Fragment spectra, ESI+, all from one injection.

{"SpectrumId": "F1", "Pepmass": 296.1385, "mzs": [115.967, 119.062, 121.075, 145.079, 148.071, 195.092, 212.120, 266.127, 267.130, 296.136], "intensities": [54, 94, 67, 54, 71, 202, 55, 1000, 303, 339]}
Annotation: Best ion formula, uncertain: C17H18N3O2+. Retention 193 s.
Annotated peaks: 119.062 = C7H7N2+; 121.075 = C7H9N2+; 195.092 = C13H11N2+; 266.127 = C16H16N3O+ (loss of CH2O); 296.136 = C17H18N3O2+ precursor

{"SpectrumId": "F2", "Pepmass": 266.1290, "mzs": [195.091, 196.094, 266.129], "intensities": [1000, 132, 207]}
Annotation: Ion C16H16N3O+, likely [M+H]+ of C16H15N3O; structure open. Retention 201 s.
Annotated peaks: 195.091 = C13H11N2+ (loss of C3H5NO); 266.129 = C16H16N3O+ precursor

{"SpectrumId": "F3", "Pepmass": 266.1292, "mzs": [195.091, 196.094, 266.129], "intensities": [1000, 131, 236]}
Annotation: Ion C16H16N3O+, likely [M+H]+ of C16H15N3O; structure open. Retention 202 s.
Annotated peaks: 195.091 = C13H11N2+ (loss of C3H5NO); 266.129 = C16H16N3O+ precursor

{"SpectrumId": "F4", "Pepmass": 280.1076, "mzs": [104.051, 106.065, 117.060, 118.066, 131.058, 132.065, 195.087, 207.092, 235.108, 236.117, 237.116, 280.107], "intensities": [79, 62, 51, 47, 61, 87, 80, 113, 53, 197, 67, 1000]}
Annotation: Mass differences fit CO2 to 236.117. By mass alone: 132.065 C5H10NO3+. No confident formula. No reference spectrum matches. Retention 217 s.

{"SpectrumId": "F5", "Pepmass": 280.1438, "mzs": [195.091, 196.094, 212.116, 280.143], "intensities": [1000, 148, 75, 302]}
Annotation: Ion C17H18N3O+, likely [M+H]+ of C17H17N3O; structure open. Retention 236 s.
Annotated peaks: 195.091 = C13H11N2+ (loss of C4H7NO); 212.116 = C13H14N3+ (loss of C4H4O); 280.143 = C17H18N3O+ precursor
Ranked candidates for C17H17N3O [M+H]+: CN1CCN2c3ncccc3Cc3ccccc3C2C1=O: 22%; not listed: 78%

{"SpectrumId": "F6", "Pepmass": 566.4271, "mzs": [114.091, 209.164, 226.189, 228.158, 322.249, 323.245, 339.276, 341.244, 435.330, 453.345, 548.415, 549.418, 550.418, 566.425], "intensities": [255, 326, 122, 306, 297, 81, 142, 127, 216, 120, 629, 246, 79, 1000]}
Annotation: Ion C30H56N5O5+, likely [M+H]+ of C30H55N5O5; structure open. This scan alone may not settle the call. Retention 248 s.
Annotated peaks: 114.091 = C6H12NO+; 209.164 = C12H21N2O+; 226.189 = C12H24N3O+; 228.158 = C12H22NO3+; 322.249 = C18H32N3O2+; 323.245 = C17H31N4O2+; 339.276 = C18H35N4O2+; 341.244 = C18H33N2O4+; 435.330 = C24H43N4O3+; 548.415 = C30H54N5O4+ (loss of H2O); 566.425 = C30H56N5O5+ precursor
Ranked candidates for C30H55N5O5 [M+H]+: O=C1CCCCCNC(=O)CCCCCNC(=O)CCCCCNC(=O)CCCCCNC(=O)CCCCCN1: 32%; not listed: 68%

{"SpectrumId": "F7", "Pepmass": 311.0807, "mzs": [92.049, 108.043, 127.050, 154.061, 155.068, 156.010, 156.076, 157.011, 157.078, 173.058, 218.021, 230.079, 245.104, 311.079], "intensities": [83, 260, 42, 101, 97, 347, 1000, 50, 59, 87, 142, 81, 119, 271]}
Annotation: [M+H]+ of C12H14N4O4S, probably Sulfadimethoxine, COc1cc(NS(=O)(=O)c2ccc(N)cc2)nc(OC)n1. Retention 280 s.
Annotated peaks: 92.049 = C6H6N+ (*c1ccc(N)cc1); 127.050 = C5H7N2O2+; 154.061 = C6H8N3O2+ (*Nc1cc(OC)nc(OC)n1); 156.076 = C6H10N3O2+ (*Nc1cc(OC)nc(OC)n1); 245.104 = C12H13N4O2+ (loss of H2O2S); 311.079 = C12H15N4O4S+ precursor
Ranked candidates for C12H14N4O4S [M+H]+: Sulfadimethoxine, COc1cc(NS(=O)(=O)c2ccc(N)cc2)nc(OC)n1: 79%; sulphamoprine, COc1cc(OC)nc(NS(=O)(=O)c2ccc(N)cc2)n1: 9%; Sulfadoxine, COc1ncnc(NS(=O)(=O)c2ccc(N)cc2)c1OC: 5%; not listed: 7%

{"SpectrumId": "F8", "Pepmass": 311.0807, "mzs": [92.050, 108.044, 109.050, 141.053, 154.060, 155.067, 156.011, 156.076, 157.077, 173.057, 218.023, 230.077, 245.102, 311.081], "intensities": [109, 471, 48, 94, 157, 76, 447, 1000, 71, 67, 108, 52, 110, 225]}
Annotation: [M+H]+ of C12H14N4O4S, probably Sulfadimethoxine, COc1cc(NS(=O)(=O)c2ccc(N)cc2)nc(OC)n1. Retention 282 s.
Annotated peaks: 92.050 = C6H6N+ (*c1ccc(N)cc1); 108.044 = C6H6NO+; 154.060 = C6H8N3O2+ (*Nc1cc(OC)nc(OC)n1); 156.011 = C6H6NO2S+ (*S(=O)(=O)c1ccc(N)cc1); 156.076 = C6H10N3O2+ (*Nc1cc(OC)nc(OC)n1); 173.057 = C6H9N2O4+; 218.023 = C6H8N3O4S+ (*S(=O)(=O)Nc1cc(OC)nc(OC)n1); 245.102 = C12H13N4O2+ (loss of H2O2S); 311.081 = C12H15N4O4S+ precursor
Ranked candidates for C12H14N4O4S [M+H]+: Sulfadimethoxine, COc1cc(NS(=O)(=O)c2ccc(N)cc2)nc(OC)n1: 79%; sulphamoprine, COc1cc(OC)nc(NS(=O)(=O)c2ccc(N)cc2)n1: 9%; Sulfadoxine, COc1ncnc(NS(=O)(=O)c2ccc(N)cc2)c1OC: 5%; not listed: 7%

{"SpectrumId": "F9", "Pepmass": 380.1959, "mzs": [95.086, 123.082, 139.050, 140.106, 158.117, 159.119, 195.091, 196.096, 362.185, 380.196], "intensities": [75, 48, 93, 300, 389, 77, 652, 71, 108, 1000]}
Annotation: Mass differences fit H2O to 362.185. Ranked ion formulas (unconfirmed): C22H26N3O3+ (score 0.80, explains 92%). If right, neutral C22H25N3O3, [M+H]+. If C22H26N3O3+: fragments: 362.185 C22H24N3O2+, 195.091 C13H11N2+, 158.117 C8H16NO2+, 140.106 C8H14NO+, 139.050 C6H7N2O2+, 123.082 C8H11O+, 95.086 C7H11+. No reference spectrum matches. Retention 284 s.

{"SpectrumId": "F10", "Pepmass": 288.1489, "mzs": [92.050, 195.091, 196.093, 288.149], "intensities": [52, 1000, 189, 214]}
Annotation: [M+H]+ of C19H17N3; best candidate, uncertain: Triphenylguanidine, c1ccc(N=C(Nc2ccccc2)Nc2ccccc2)cc1. Class: Benzene and substituted derivatives. Retention 294 s.
Annotated peaks: 92.050 = C6H6N+; 195.091 = C13H11N2+ (loss of C6H7N); 288.149 = C19H18N3+ precursor
Ranked candidates for C19H17N3 [M+H]+: Triphenylguanidine, c1ccc(N=C(Nc2ccccc2)Nc2ccccc2)cc1: 65%; not listed: 35%

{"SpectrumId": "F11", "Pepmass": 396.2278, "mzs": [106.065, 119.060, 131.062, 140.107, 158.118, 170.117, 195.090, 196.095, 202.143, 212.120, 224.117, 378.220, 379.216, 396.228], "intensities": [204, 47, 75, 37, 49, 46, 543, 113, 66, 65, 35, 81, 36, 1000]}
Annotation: Best ion formula, uncertain: C23H30N3O3+. Retention 296 s.
Annotated peaks: 106.065 = C7H8N+; 119.060 = C7H7N2+; 131.062 = C8H7N2+; 140.107 = C8H14NO+; 158.118 = C8H16NO2+; 170.117 = C9H16NO2+; 195.090 = C13H11N2+; 202.143 = C10H20NO3+; 224.117 = C14H14N3+; 378.220 = C23H28N3O2+ (loss of H2O); 396.228 = C23H30N3O3+ precursor

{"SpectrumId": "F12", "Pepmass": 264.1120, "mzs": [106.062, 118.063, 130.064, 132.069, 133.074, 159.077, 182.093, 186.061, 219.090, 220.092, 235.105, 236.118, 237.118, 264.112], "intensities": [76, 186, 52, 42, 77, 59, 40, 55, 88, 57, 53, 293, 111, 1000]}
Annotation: Ion C16H14N3O+, likely [M+H]+ of C16H13N3O; structure open. Retention 301 s.
Annotated peaks: 118.063 = C8H8N+; 130.064 = C9H8N+; 219.090 = C15H11N2+ (loss of CH3NO); 236.118 = C15H14N3+ (loss of CO); 264.112 = C16H14N3O+ precursor

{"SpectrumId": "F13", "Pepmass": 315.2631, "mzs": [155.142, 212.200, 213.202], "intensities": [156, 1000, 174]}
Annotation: [M+H]+ of C17H34N2O3; best candidate, uncertain: 2-[3-(decanoylamino)propyl-dimethylazaniumyl]acetate, CCCCCCCCCC(=O)NCCC[N+](C)(C)CC(=O)[O-]. Retention 322 s.
Annotated peaks: 155.142 = C10H19O+; 212.200 = C13H26NO+
Ranked candidates for C17H34N2O3 [M+H]+: 2-[3-(decanoylamino)propyl-dimethylazaniumyl]acetate, CCCCCCCCCC(=O)NCCC[N+](C)(C)CC(=O)[O-]: 54%; not listed: 46%

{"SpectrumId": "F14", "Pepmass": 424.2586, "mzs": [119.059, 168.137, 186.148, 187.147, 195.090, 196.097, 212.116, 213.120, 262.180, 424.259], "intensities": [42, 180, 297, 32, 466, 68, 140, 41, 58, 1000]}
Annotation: Ranked ion formulas (unconfirmed): C25H34N3O3+ (score 0.48, explains 94%). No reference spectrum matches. Retention 336 s.

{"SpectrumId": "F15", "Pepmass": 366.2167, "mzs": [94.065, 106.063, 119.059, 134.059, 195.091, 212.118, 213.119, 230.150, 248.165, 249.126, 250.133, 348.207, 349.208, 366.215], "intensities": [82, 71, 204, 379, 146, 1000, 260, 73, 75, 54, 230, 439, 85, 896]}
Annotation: Ion C22H28N3O2+, likely [M+H]+ of C22H27N3O2; structure open. Retention 362 s.
Annotated peaks: 94.065 = C6H8N+; 106.063 = C7H8N+; 119.059 = C7H7N2+; 134.059 = C8H8NO+; 195.091 = C13H11N2+; 212.118 = C13H14N3+; 248.165 = C15H22NO2+; 249.126 = C18H17O+; 250.133 = C16H16N3+; 348.207 = C22H26N3O+ (loss of H2O); 366.215 = C22H28N3O2+ precursor

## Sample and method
Organism listed for the study: Homo sapiens
Acquired on: maXis
Preparation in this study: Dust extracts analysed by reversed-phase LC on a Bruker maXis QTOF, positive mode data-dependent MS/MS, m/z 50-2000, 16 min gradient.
Sample: material: child mattress dust; health: no asthma
Title: Mattress Dust
